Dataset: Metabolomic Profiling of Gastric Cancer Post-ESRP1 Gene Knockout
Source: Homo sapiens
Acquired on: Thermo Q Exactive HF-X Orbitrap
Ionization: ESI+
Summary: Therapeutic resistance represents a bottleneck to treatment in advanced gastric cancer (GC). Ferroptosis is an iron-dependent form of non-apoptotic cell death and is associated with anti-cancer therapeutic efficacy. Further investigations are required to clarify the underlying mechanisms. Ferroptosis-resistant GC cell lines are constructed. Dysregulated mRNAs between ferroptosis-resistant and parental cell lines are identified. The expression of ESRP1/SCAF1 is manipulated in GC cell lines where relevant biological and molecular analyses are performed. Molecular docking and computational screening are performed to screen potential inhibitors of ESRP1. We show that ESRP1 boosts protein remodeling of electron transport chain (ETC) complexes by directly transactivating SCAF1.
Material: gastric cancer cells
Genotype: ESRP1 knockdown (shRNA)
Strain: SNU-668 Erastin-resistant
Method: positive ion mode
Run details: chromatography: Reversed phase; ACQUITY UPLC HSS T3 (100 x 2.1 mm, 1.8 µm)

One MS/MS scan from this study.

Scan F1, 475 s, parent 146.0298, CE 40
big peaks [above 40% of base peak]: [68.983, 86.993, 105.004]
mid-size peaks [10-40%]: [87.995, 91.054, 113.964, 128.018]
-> Reads as magnesium adduct ion (MgC3H8NO4+).
